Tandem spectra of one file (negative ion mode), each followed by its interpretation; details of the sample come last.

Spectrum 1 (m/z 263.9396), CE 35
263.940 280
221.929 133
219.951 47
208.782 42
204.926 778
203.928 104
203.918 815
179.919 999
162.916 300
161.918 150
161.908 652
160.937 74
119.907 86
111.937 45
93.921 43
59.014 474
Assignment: Likely inorganic or metal-containing ion. (p = 0.80). Eluted at 2.0 min.

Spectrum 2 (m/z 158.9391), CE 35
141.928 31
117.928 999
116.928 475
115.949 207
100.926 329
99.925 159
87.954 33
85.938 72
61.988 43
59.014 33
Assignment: Likely inorganic or metal-containing ion. (p = 0.80). Eluted at 2.0 min.

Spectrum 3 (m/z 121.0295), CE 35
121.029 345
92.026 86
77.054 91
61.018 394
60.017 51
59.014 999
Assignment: C7H5O2-; most likely C7H6O2 as [M-H]-. No structure assigned. Eluted at 2.1 min.

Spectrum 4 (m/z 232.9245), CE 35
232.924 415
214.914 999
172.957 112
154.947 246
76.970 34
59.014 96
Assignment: Likely inorganic or metal-containing ion. (p = 0.80). Eluted at 2.0 min.

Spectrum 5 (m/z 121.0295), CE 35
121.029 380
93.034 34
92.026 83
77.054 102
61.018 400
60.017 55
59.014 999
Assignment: C7H5O2-; most likely C7H6O2 as [M-H]-. No structure assigned. Eluted at 2.0 min.

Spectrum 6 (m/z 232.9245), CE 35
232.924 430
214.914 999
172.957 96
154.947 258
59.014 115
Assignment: Likely inorganic or metal-containing ion. (p = 0.80). Eluted at 2.1 min.

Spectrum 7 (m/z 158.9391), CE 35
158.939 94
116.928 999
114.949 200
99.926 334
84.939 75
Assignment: Likely inorganic or metal-containing ion. (p = 0.80). Eluted at 2.1 min.

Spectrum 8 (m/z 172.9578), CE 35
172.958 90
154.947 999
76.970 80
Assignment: Likely inorganic or metal-containing ion. (p = 0.80). Eluted at 2.1 min.

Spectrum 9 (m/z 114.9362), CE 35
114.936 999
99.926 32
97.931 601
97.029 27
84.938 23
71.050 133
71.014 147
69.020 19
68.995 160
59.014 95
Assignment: Unknown. The spectrum may be mixed. Eluted at 2.1 min.

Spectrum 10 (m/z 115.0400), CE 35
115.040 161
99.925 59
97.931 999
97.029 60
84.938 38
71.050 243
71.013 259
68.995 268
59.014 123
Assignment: Ion formula C5H7O3-; adduct and structure open. The spectrum may be mixed. Eluted at 2.1 min.

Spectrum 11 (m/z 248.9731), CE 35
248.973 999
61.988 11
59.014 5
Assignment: Likely inorganic or metal-containing ion. This scan alone may not settle the call. (p = 0.78). Eluted at 2.0 min.

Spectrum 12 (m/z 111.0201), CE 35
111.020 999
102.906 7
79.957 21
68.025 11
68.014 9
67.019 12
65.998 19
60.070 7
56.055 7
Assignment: Ion formula C4H3N2O2-; adduct and structure open. Eluted at 2.1 min.

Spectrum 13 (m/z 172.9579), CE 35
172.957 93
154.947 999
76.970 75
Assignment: Likely inorganic or metal-containing ion. (p = 0.80). Eluted at 2.0 min.

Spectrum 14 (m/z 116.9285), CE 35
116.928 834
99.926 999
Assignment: Likely inorganic or metal-containing ion. This scan alone may not settle the call. (p = 0.78). Eluted at 2.0 min.

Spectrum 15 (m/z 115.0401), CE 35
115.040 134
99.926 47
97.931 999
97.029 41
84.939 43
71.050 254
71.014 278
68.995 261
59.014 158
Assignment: Ion formula C5H7O3-; adduct and structure open. The spectrum may be mixed. Eluted at 2.0 min.

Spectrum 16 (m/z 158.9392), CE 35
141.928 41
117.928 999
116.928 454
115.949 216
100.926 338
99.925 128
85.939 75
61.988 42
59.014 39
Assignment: Likely inorganic or metal-containing ion. (p = 0.80). Eluted at 2.1 min.

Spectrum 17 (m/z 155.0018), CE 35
59.014 999 C2H3O2- (loss of CH4O3S)
Assignment: Ion formula probably C3H7O5S-. The call may need more than this one scan. (p = 0.84). Eluted at 2.0 min.
Chance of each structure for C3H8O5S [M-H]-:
  45% LLQ, O=S(=O)(O)CC(O)CO
  3% 2,2-dihydroxypropane-1-sulfonic acid, CC(O)(O)CS(=O)(=O)O
  52% something else

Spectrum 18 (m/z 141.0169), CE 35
59.013 999 C2H3O2- (loss of C2H3NaO2)
Assignment: C4H6NaO4-; most likely C4H8O4 as [M+Na-2H]-. No structure assigned. Another ion of the same compound would help confirm this. (p = 0.83). Eluted at 2.0 min.

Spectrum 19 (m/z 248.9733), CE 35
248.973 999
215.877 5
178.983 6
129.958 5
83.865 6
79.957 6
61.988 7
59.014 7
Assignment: Likely inorganic or metal-containing ion. (p = 0.65). Eluted at 2.1 min.

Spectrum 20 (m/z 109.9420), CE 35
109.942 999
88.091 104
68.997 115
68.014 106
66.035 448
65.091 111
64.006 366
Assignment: No confident match or formula. Eluted at 2.0 min.

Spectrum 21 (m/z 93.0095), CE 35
93.009 999 C4HN2O- precursor
65.998 265 C3NO- (loss of HCN)
65.014 727 C3HN2- (loss of CO)
64.006 402 C3N2-•
Assignment: Tentatively 2-(hydroxymethylidene)propanedinitrile, N#CC(C#N)=CO (C4H2N2O, [M-H]-). (p = 0.52). Eluted at 2.0 min.
Chance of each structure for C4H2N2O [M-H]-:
  52% 2-(hydroxymethylidene)propanedinitrile, N#CC(C#N)=CO
  48% something else

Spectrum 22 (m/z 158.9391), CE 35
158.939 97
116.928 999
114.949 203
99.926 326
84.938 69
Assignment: Likely inorganic or metal-containing ion. (p = 0.80). Eluted at 2.0 min.

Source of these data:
Sample origin: Homo sapiens
MS platform: Thermo Orbitrap Fusion Lumos Tribrid
Clinical group: leukemia
Material: pre-infusion CD19 CAR-T cells
Method: HILIC negative mode
Sample: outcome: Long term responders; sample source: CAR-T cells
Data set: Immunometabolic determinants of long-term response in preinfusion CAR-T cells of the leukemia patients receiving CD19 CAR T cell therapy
